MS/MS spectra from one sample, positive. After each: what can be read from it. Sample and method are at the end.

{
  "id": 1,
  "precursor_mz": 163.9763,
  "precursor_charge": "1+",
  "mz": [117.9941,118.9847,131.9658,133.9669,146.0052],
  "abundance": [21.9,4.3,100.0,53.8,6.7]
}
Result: Likely inorganic or metal-containing ion. A better scan would help confirm this. Observed at 74 s.

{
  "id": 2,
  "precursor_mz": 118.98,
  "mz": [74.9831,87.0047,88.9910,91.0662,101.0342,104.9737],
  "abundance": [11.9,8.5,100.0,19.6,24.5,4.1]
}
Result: Likely inorganic or metal-containing ion. A better scan would help confirm this. Observed at 74 s.

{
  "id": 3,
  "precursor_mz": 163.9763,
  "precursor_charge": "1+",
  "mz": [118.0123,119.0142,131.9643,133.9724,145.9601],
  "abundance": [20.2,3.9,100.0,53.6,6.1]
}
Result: Likely inorganic or metal-containing ion. A better scan would help confirm this. Observed at 75 s.

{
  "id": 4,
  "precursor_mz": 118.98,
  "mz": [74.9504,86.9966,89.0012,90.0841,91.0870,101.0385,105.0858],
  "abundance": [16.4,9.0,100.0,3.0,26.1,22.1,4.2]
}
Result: Likely inorganic or metal-containing ion. A better scan would help confirm this. Observed at 75 s.

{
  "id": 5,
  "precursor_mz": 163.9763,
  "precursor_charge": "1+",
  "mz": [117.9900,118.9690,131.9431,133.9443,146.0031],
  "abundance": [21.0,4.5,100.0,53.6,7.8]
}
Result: Likely inorganic or metal-containing ion. A better scan would help confirm this. Observed at 76 s.

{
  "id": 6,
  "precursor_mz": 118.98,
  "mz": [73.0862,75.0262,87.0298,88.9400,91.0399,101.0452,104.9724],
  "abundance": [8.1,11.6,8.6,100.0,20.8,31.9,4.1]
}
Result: Likely inorganic or metal-containing ion. A better scan would help confirm this. Observed at 76 s.

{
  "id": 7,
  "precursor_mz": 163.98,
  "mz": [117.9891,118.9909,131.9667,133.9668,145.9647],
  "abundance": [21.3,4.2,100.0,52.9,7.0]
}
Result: Likely inorganic or metal-containing ion. A better scan would help confirm this. Observed at 77 s.

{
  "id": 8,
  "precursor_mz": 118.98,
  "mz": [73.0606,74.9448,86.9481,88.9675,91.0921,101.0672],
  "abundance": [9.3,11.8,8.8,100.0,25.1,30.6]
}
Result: Likely inorganic or metal-containing ion. A better scan would help confirm this. Observed at 77 s.

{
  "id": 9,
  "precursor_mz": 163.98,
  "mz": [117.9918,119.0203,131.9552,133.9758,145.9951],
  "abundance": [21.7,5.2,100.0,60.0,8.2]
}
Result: Probably not a sample metabolite as such: iron adduct ion, FeC6H6NO+. A better scan would help confirm this. Observed at 78 s.

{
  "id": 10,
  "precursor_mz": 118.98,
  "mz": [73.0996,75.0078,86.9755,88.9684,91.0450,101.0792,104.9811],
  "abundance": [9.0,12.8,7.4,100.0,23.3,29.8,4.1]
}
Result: Likely inorganic or metal-containing ion. A better scan would help confirm this. Observed at 78 s.

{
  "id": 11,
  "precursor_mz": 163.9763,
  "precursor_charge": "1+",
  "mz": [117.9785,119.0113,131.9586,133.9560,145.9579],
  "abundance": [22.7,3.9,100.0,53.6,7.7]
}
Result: Likely inorganic or metal-containing ion. Observed at 79 s.

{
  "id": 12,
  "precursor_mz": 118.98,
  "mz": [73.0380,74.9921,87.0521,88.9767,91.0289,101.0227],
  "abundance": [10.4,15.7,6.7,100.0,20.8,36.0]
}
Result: Likely inorganic or metal-containing ion. A better scan would help confirm this. Observed at 79 s.

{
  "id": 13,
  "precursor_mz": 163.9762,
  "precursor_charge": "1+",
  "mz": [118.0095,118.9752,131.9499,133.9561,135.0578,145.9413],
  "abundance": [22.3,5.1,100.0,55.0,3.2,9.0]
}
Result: Likely inorganic or metal-containing ion. A better scan would help confirm this. Observed at 80 s.

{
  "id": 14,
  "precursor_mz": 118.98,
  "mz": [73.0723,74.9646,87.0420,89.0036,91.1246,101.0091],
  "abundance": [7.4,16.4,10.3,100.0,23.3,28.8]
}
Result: Likely inorganic or metal-containing ion. A better scan would help confirm this. Observed at 80 s.

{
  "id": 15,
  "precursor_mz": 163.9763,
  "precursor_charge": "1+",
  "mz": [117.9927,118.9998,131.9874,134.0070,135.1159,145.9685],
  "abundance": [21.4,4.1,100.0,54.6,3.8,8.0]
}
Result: Likely inorganic or metal-containing ion. A better scan would help confirm this. Observed at 81 s.

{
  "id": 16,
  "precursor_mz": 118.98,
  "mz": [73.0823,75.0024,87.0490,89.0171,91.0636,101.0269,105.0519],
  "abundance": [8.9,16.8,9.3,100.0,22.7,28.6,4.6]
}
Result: Likely inorganic or metal-containing ion. A better scan would help confirm this. Observed at 81 s.

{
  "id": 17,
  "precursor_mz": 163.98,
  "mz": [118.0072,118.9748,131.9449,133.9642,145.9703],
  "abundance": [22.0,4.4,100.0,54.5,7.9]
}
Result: Probably not a sample metabolite as such: iron adduct ion, FeC6H6NO+. A better scan would help confirm this. Observed at 82 s.

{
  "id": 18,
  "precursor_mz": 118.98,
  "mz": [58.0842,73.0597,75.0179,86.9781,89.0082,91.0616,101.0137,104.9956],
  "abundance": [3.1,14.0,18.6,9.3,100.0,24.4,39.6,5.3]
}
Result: Likely inorganic or metal-containing ion. A better scan would help confirm this. Observed at 82 s.

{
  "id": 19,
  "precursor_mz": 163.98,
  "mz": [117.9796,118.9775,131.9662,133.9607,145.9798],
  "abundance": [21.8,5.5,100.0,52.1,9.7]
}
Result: Likely inorganic or metal-containing ion. A better scan would help confirm this. Observed at 83 s.

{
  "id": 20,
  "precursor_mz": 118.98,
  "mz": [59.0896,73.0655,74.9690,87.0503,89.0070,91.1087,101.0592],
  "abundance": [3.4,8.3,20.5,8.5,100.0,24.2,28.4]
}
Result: Likely inorganic or metal-containing ion. A better scan would help confirm this. Observed at 83 s.

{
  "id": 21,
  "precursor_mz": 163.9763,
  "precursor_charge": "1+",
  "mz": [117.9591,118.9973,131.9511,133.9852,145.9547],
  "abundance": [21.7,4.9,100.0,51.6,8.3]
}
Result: Likely inorganic or metal-containing ion. Observed at 84 s.

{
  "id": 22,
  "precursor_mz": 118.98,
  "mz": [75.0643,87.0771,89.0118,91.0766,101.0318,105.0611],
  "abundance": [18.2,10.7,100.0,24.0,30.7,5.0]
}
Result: Likely inorganic or metal-containing ion. A better scan would help confirm this. Observed at 84 s.

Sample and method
MS platform: LTQ Orbitrap Velos (Thermo Scientific)
Study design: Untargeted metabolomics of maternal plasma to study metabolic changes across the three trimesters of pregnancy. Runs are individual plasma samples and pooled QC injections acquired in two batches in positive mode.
Run type: pooled QC
Dataset: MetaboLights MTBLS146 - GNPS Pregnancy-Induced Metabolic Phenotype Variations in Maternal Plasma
Keywords: Homo sapiens
